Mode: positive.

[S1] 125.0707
74.975/2,
83.060/5 [C4H7N2+ loss of C2H2O],
84.044/48 [C4H6NO+ loss of C2H3N],
84.063/6,
89.972/2,
95.083/2,
108.064/3,
118.037/2,
122.062/2,
125.071/100 [C6H9N2O+ (precursor)]
ID: Composition C6H9N2O+; not identified further. This scan alone may not settle the call. Estimated probability 0.98. Eluted at 10.4 min.

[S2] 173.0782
57.070/17 [C4H9+],
59.049/15 [C3H7O+],
70.922/3,
117.102/5,
130.159/18,
173.078/100 [C6H14NaO4+ (precursor)]
ID: Tentative composition C6H14NaO4+. Estimated probability 0.87. Eluted at 10.6 min.
Structure candidates for C6H14O4 [M+Na]+, most likely first: Triethylene glycol, OCCOCCOCCO, p=0.35; not listed, p=0.65

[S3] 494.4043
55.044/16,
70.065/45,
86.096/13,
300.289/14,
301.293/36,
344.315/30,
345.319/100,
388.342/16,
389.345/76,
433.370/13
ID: Composition C26H56NO7+; not identified further. This scan alone may not settle the call. Eluted at 10.7 min.

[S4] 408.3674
57.070/21 [C4H9+],
71.085/28 [C5H11+],
85.101/16 [C6H13+],
89.060/100,
107.070/9 [C4H11O3+],
133.086/42,
151.097/6 [C6H15O4+],
177.112/9,
195.122/42 [C8H19O5+],
391.342/48 [C22H47O5+ loss of NH3]
ID: [M+NH4]+ of C22H46O5; a weak lead is 2-[2-[2-(2-tetradecoxyethoxy)ethoxy]ethoxy]ethanol, CCCCCCCCCCCCCCOCCOCCOCCOCCO or something close to it. Likely class: Organooxygen compounds. Estimated probability 0.52. Eluted at 10.8 min.
Structure candidates for C22H46O5 [M+NH4]+, most likely first: 2-[2-[2-(2-tetradecoxyethoxy)ethoxy]ethoxy]ethanol, CCCCCCCCCCCCCCOCCOCCOCCOCCO, p=0.40; not listed, p=0.60

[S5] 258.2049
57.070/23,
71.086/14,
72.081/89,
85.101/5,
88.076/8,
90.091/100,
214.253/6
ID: Low-mass fragments fit 90.091 C4H12NO+, 88.076 C4H10NO+, 85.101 C6H13+, 72.081 C4H10N+, 71.086 C5H11+, 57.070 C4H9+. Eluted at 10.9 min.

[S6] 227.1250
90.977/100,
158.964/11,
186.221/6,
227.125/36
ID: Tentative composition C10H20NaO4+. This spectrum alone may not be enough to confirm it. Much of the strong signal is not assigned to this ion. Eluted at 11.0 min.

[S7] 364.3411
57.070/21 [C4H9+],
71.086/23 [C5H11+],
85.101/16 [C6H13+],
89.060/100,
97.065/8 [C6H9O+],
133.086/32,
151.096/73 [C6H15O4+],
197.227/6 [C14H29+],
303.292/11,
347.315/29 [C20H43O4+ loss of NH3]
ID: [M+NH4]+ of C20H42O4; a weak lead is 2-[2-(2-tetradecoxyethoxy)ethoxy]ethanol, CCCCCCCCCCCCCCOCCOCCOCCO or something close to it. Estimated probability 0.59. Eluted at 11.0 min.
Structure candidates for C20H42O4 [M+NH4]+, most likely first: 2-[2-(2-tetradecoxyethoxy)ethoxy]ethanol, CCCCCCCCCCCCCCOCCOCCOCCO, p=0.59; not listed, p=0.41

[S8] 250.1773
57.034/5 [C3H5O+],
59.049/100 [C3H7O+],
90.966/6,
112.152/6,
117.091/17 [C6H13O2+],
123.081/7 [C8H11O+],
188.142/6,
211.036/7
ID: [M+Na]+ of C13H25NO2; a weak lead is 13-aminotridec-8-enoic acid, NCCCCC=CCCCCCCC(=O)O or something close to it. Another ion of the same compound would help confirm this. Estimated probability 0.58. Eluted at 11.0 min.

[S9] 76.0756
58.065/100 [C3H8N+ loss of H2O],
59.073/71,
76.076/50 [C3H10NO+ (precursor)]
ID: Ion C3H10NO+, likely [M+H]+ of C3H9NO; structure open. Estimated probability 0.98. Eluted at 11.2 min.
Structure candidates for C3H9NO [M+H]+, most likely first: Trimethylamine N-oxide, C[N+](C)(C)[O-], p=0.21; not listed, p=0.79

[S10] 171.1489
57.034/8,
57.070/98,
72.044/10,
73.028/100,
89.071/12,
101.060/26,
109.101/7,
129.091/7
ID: Composition C9H19N2O+; not identified further. Eluted at 11.7 min.

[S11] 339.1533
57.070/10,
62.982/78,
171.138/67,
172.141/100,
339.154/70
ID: Low-mass fragments fit 171.138 C10H19O2+, 57.070 C4H9+. Eluted at 11.7 min.

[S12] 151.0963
56.016/5,
64.077/6,
81.070/7,
89.060/100 [C4H9O2+ loss of C2H6O2],
95.086/7,
105.070/6,
128.019/11,
130.086/6,
151.094/8
ID: [M+H]+ of C6H14O4; a weak lead is Triethylene glycol, OCCOCCOCCO or something close to it. Estimated probability 0.52. Eluted at 11.7 min.
Structure candidates for C6H14O4 [M+H]+, most likely first: Triethylene glycol, OCCOCCOCCO, p=0.44; not listed, p=0.56

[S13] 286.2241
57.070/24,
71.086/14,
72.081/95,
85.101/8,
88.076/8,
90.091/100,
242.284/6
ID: Low-mass fragments fit 85.101 C6H13+, 72.081 C4H10N+, 71.086 C5H11+, 57.070 C4H9+. Eluted at 11.8 min.

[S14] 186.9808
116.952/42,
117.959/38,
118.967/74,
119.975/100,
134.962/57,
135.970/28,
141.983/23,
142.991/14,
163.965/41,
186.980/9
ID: Reads as inorganic or metal-containing ion. Estimated probability 0.80. Eluted at 11.8 min.

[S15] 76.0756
58.065/100 [C3H8N+ loss of H2O],
59.073/78,
76.076/49 [C3H10NO+ (precursor)]
ID: [M+H]+ of C3H9NO; a weak lead is Trimethylamine N-oxide, C[N+](C)(C)[O-] or something close to it. Estimated probability 0.52. Eluted at 12.1 min.
Structure candidates for C3H9NO [M+H]+, most likely first: Trimethylamine N-oxide, C[N+](C)(C)[O-], p=0.48; N-methylethanamine oxide, CC[NH+](C)[O-], p=0.05; 1-Amino-2-propanol, CC(O)CN, p=0.05; not listed, p=0.42

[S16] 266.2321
57.070/11 [C4H9+],
59.049/100 [C3H7O+],
100.076/8,
101.071/18,
101.079/7,
115.112/19 [C7H15O+],
117.091/9 [C6H13O2+],
173.154/15 [C10H21O2+ loss of C3H11NO2],
249.206/11 [C13H29O4+ loss of NH3]
ID: [M+NH4]+ of C13H28O4; a weak lead is Tri(propylene glycol) butyl ether, CCCCOCC(C)OCC(C)OCC(C)O or something close to it. Likely class: Organooxygen compounds. Estimated probability 0.54. Eluted at 12.3 min.
Structure candidates for C13H28O4 [M+NH4]+, most likely first: Tri(propylene glycol) butyl ether, CCCCOCC(C)OCC(C)OCC(C)O, p=0.31; 3-[3-(3-butoxypropoxy)propoxy]propan-1-ol, CCCCOCCCOCCCOCCCO, p=0.14; not listed, p=0.55

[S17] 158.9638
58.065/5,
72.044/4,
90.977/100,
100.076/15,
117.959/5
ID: Reads as inorganic or metal-containing ion. Estimated probability 0.80. Eluted at 12.6 min.

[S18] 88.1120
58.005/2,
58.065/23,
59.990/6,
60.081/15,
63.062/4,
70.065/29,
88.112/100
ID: Ion C5H14N+, likely [M+H]+ of C5H13N; structure open. Eluted at 12.8 min.

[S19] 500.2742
120.966/8,
195.003/7 [C3H9NaO6P+],
337.273/11 [C21H37O3+],
439.222/23 [C21H37NaO6P+ loss of C2H7NO],
457.232/100 [C21H39NaO7P+ loss of C2H5N],
500.274/33 [C23H44NNaO7P+ (precursor)]
ID: Tentatively the lipid LPE 18:2 (C23H44NO7P, [M+Na]+). Estimated probability 0.53. Eluted at 13.0 min.

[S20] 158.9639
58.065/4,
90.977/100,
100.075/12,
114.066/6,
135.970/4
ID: Reads as inorganic or metal-containing ion. Estimated probability 0.80. Eluted at 13.1 min.

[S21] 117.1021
57.925/5,
58.065/18 [C3H8N+ loss of C2H5NO],
72.044/62 [C3H6NO+ loss of C2H7N],
72.880/5,
74.096/100 [C4H12N+ loss of HNCO],
83.029/5,
100.076/66 [C5H10NO+ loss of NH3],
117.102/32 [C5H13N2O+ (precursor)]
ID: Likely 1,1-diethylurea, CCN(CC)C(N)=O (C5H12N2O, [M+H]+). Estimated probability 0.74. Eluted at 13.4 min.
Structure candidates for C5H12N2O [M+H]+, most likely first: 1,1-diethylurea, CCN(CC)C(N)=O, p=0.74; not listed, p=0.26

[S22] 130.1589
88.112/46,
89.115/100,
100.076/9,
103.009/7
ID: Composition C8H20N+; not identified further. Much of the strong signal is not assigned to this ion. Eluted at 13.4 min.

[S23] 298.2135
57.070/9 [C4H9+],
74.096/12,
87.044/8,
98.984/100 [H4O4P+],
109.101/6 [C8H13+],
136.062/7,
155.047/14 [C4H12O4P+],
184.889/7,
211.109/11 [C8H20O4P+ loss of C5H13N],
280.235/10
ID: Ion C13H33NO4P+, likely [M+NH4]+ of C13H29O4P; structure open. Likely class: Organic phosphoric acids and derivatives. Estimated probability 0.76. Eluted at 13.6 min.

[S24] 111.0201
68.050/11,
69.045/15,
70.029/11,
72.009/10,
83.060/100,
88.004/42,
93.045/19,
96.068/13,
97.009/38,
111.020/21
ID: No annotation. Eluted at 13.6 min.

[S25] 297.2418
69.070/29 [C5H9+],
95.085/31 [C7H11+],
109.101/72 [C8H13+],
116.053/40,
121.101/22 [C9H13+],
123.117/21 [C9H15+],
137.096/33 [C9H13O+],
149.132/26 [C11H17+],
261.221/22 [C18H29O+ loss of 2 H2O],
279.232/100 [C18H31O2+ loss of H2O]
ID: Ion C18H33O3+, likely [M+H]+ of C18H32O3; structure open. Estimated probability 0.74. Eluted at 13.6 min.

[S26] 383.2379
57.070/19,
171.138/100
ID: Low-mass fragments fit 171.138 C10H19O2+, 57.070 C4H9+. Ranked ion formulas (unconfirmed): C16H35N2O8+ (88% of fragment height). Eluted at 13.6 min.

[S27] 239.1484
89.060/100 [C4H9O2+],
90.976/13,
121.101/5 [C9H13+],
123.080/14 [C8H11O+],
130.086/5,
133.086/46 [C6H13O3+],
177.112/6 [C8H17O4+ loss of C2H6O2],
239.149/11 [C10H23O6+ (precursor)]
ID: [M+H]+ of C10H22O6; probably pentaethylene glycol, OCCOCCOCCOCCOCCO or a near isomer. Estimated probability 0.75. Eluted at 13.8 min.
Structure candidates for C10H22O6 [M+H]+, most likely first: pentaethylene glycol, OCCOCCOCCOCCOCCO, p=0.29; not listed, p=0.71

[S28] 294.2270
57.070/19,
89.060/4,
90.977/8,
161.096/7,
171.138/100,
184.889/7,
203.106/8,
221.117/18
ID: Composition C14H32NO5+; not identified further. Much of the strong signal is not assigned to this ion. Eluted at 13.8 min.

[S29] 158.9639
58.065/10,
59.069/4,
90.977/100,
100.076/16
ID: Unknown. Eluted at 14.0 min.

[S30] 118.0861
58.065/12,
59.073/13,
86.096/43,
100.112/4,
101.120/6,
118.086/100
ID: Composition C5H12NO2+; not identified further. Eluted at 14.0 min.

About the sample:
Organism: Komagataella phaffii
Instrument: Q Exactive HF
Preparation in this study: Acquity HSS T3 reverse phase column (2.1 x 150 mm, 1.8 um); A: water 0.1% formic acid, B: 95% acetonitrile; Q Exactive HF, DDA, positive mode.
Method: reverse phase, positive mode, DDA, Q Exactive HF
Title: Komagataella phaffii metabolites RP ACN
